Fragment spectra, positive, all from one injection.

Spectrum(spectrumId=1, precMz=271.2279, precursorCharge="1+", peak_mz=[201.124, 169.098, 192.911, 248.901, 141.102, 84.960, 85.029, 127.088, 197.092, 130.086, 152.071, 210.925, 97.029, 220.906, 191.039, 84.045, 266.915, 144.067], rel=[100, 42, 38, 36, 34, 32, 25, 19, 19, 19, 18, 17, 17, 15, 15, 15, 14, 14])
Reads as inorganic or metal-containing ion. A better scan would help confirm this. tR 30 s.

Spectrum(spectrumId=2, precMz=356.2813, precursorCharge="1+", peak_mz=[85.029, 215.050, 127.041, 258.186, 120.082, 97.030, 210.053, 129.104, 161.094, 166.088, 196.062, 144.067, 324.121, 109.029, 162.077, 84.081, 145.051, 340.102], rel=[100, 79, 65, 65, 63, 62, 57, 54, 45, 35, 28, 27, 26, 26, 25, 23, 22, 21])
Fragments with one fitting formula: 109.029 C6H5O2+, 85.029 C4H5O2+, 84.081 C5H10N+. Commonly read as 84.081 (lysine or pipecolate immonium), though other structures fit. No confident formula. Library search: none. tR 30 s.

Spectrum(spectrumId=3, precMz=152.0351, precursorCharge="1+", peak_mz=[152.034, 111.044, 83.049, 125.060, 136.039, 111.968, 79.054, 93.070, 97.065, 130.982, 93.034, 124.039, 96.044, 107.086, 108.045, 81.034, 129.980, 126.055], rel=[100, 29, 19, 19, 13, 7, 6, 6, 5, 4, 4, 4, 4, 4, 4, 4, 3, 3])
Ion formula probably C7H6NO3+. The call may need more than this one scan. tR 30 s.

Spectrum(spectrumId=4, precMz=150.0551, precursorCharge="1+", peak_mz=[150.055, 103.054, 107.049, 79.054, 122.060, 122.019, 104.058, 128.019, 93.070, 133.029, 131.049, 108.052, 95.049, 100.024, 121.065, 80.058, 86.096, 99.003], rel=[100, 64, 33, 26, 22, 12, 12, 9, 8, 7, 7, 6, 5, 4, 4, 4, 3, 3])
Ion formula C8H8NO2+; adduct and structure open. tR 32 s.

Spectrum(spectrumId=5, precMz=508.2029, precursorCharge="1+", peak_mz=[120.081, 166.086, 167.090, 121.084, 508.199, 131.049, 149.060, 103.054, 85.029, 207.066, 164.034], rel=[100, 92, 11, 10, 4, 3, 3, 2, 1, 1, 1], ion=["C8H10N+", "C9H12NO2+", "", "", "C21H34NO13+ (precursor)", "", "", "", "", "", ""])
Ion formula probably C21H34NO13+. Another ion of the same compound would help confirm this. tR 32 s.

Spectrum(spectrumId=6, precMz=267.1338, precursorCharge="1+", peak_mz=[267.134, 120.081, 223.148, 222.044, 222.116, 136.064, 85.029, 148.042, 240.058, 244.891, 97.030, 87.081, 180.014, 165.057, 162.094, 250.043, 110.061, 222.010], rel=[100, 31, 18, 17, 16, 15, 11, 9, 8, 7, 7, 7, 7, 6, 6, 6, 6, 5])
Ion formula probably C13H19N2O4+. A better scan would help confirm this. tR 33 s.

Spectrum(spectrumId=7, precMz=395.2031, precursorCharge="1+", peak_mz=[311.160, 312.163, 341.171, 359.182, 132.102, 237.028, 233.150, 86.097, 219.018, 215.140, 136.040, 377.192, 184.061, 110.060, 295.165, 97.028, 169.134, 275.993], rel=[100, 22, 21, 16, 15, 15, 15, 12, 12, 10, 9, 9, 8, 6, 6, 6, 6, 6], ion=["C15H23N2O5+ (CH8O4 lost)", "", "C16H25N2O6+ (3 H2O lost)", "C16H27N2O7+ (2 H2O lost)", "C6H14NO2+", "", "C10H21N2O4+", "C5H12N+", "", "C10H19N2O3+", "C7H6NO2+", "C16H29N2O8+ (H2O lost)", "C8H10NO4+", "C6H8NO+", "C15H23N2O4+", "C5H5O2+", "C9H17N2O+", ""])
C16H31N2O9+; most likely C16H30N2O9 as [M+H]+. No structure assigned. Likely class: Carboxylic acids and derivatives. tR 34 s.

Spectrum(spectrumId=8, precMz=517.1545, precursorCharge="1+", peak_mz=[517.153, 347.096, 192.042, 162.057, 127.039, 177.035, 85.029, 140.070, 150.056, 486.144, 97.029, 299.068, 487.147, 171.013, 259.083, 145.051, 198.024, 233.062], rel=[100, 11, 7, 6, 4, 4, 3, 3, 3, 2, 2, 2, 2, 2, 2, 2, 2, 2], ion=["C20H30NaO14+ (precursor)", "", "C10H8O4+•", "", "C6H7O3+", "", "C4H5O2+", "", "", "", "C5H5O2+", "", "", "C3H7O8+", "C11H15O7+", "", "", "C7H14NaO7+"])
Ion formula probably C20H30NaO14+. tR 34 s.
Chance of each structure for C20H30O14 [M+Na]+: COc1cc(OC2OC(COC3OC(CO)C(O)C(O)C3O)C(O)C(O)C2O)cc(OC)c1O, p=0.16; other, p=0.84

Spectrum(spectrumId=9, precMz=355.1006, precursorCharge="1+", peak_mz=[355.100, 127.039, 192.039, 85.029, 105.018, 161.092, 193.047, 97.028, 231.050, 144.066, 145.050, 169.136, 87.008, 109.029, 150.055, 303.112, 185.045, 99.044], rel=[100, 28, 21, 20, 18, 13, 12, 9, 9, 8, 7, 6, 6, 6, 5, 5, 5, 4], ion=["C14H20NaO9+ (precursor)", "C6H7O3+", "C8H9NaO4+•", "C4H5O2+", "C3H5O4+", "", "C8H10NaO4+", "C5H5O2+", "C9H11O7+", "", "C6H9O4+", "", "C3H3O3+", "C6H5O2+", "", "", "C8H9O5+", "C5H7O2+"])
C14H20NaO9+; most likely C14H20O9 as [M+Na]+. No structure assigned. tR 35 s.
Chance of each structure for C14H20O9 [M+Na]+: Koaburaside, COc1cc(OC2OC(CO)C(O)C(O)C2O)cc(OC)c1O, p=0.07; Leonuriside A, COc1cc(O)cc(OC)c1OC1OC(CO)C(O)C(O)C1O, p=0.04; other, p=0.89

Spectrum(spectrumId=10, precMz=261.1437, precursorCharge="1+", peak_mz=[162.076, 144.066, 147.077, 86.097, 84.045, 102.055, 261.146, 197.129, 243.137, 114.055, 242.150, 163.080, 132.102, 183.113, 104.071, 145.069, 237.908, 83.061], rel=[100, 46, 25, 22, 20, 15, 12, 12, 10, 9, 9, 8, 6, 6, 5, 4, 4, 3], ion=["C6H12NO4+ (C5H9NO lost)", "C6H10NO3+", "C5H11N2O3+", "C5H12N+", "C4H6NO+", "C4H8NO2+", "C11H21N2O5+ (precursor)", "C10H17N2O2+ (CH2O2 + H2O lost)", "", "C5H8NO2+", "", "", "C6H14NO2+", "C9H15N2O2+ (C2H6O3 lost)", "C4H10NO2+", "", "", ""])
Ion formula probably C11H21N2O5+. tR 36 s.

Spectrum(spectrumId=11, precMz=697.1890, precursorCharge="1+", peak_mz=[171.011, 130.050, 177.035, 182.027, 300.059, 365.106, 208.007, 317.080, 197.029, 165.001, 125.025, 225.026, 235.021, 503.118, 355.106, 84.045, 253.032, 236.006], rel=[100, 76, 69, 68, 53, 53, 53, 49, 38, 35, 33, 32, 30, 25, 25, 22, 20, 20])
Fragments with one fitting formula: 130.050 C5H8NO3+, 84.045 C4H6NO+. Commonly read as 84.045 (glutamate or glutamine fragment), though other structures fit. No confident formula. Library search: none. tR 36 s.

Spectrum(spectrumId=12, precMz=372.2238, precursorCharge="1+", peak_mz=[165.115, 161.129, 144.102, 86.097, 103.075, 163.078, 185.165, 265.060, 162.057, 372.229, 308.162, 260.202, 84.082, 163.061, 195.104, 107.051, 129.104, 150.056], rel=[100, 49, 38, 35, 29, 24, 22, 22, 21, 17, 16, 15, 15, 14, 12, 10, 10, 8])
Fragments with one fitting formula: 86.097 C5H12N+, 84.082 C5H10N+. Commonly read as 86.097 (leucine or isoleucine immonium), though other structures fit. No confident formula. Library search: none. tR 36 s.

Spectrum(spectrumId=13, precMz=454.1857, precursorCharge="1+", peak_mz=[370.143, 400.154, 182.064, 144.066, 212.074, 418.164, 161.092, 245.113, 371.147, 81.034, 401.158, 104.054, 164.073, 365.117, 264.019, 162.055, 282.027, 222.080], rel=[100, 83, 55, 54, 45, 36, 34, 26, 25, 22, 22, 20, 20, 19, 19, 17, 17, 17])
Losses from the precursor: 2 H2O to 418.164, 3 H2O to 400.154. Fragments with one fitting formula: 144.066 C6H10NO3+. No confident formula. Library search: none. tR 36 s.

Spectrum(spectrumId=14, precMz=330.0818, precursorCharge="1+", peak_mz=[168.029, 85.029, 150.055, 169.033, 97.029, 127.039, 152.034, 145.050, 210.040, 109.029, 81.034, 151.058, 86.097, 116.071, 143.118, 144.102, 99.044, 86.032], rel=[100, 21, 14, 9, 6, 6, 5, 4, 3, 3, 2, 2, 2, 1, 1, 1, 1, 1], ion=["C7H6NO4+", "C4H5O2+", "C8H8NO2+", "", "C5H5O2+", "C6H7O3+", "C7H6NO3+", "", "", "", "", "", "", "", "", "", "", ""])
C13H16NO9+; most likely C13H15NO9 as [M+H]+. No structure assigned. tR 37 s.

Spectrum(spectrumId=15, precMz=269.1498, precursorCharge="1+", peak_mz=[223.144, 112.076, 155.082, 269.151, 110.060, 224.148, 180.012, 86.097, 110.073, 170.095, 123.045, 228.916, 156.078, 85.029, 223.124, 81.071, 179.120, 97.029], rel=[100, 41, 31, 26, 25, 19, 18, 14, 10, 10, 10, 6, 6, 6, 6, 6, 6, 6], ion=["C12H19N2O2+ (CH2O2 lost)", "C6H10NO+", "C7H11N2O2+", "C13H21N2O4+ (precursor)", "C6H8NO+", "", "", "C5H12N+", "", "", "", "", "", "C4H5O2+", "", "C6H9+", "", "C5H5O2+"])
C13H21N2O4+; most likely C13H20N2O4 as [M+H]+. No structure assigned. Likely class: Carboxylic acids and derivatives. tR 37 s.

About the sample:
Sample origin: Zea mays
Instrument: Q-Exactive
Preparation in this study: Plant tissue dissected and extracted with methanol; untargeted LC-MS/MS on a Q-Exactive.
Material: corn plant tissue
Treatment: untreated control
Extract: methanol
Project: Corn-Bacillus Interaction V
Keywords: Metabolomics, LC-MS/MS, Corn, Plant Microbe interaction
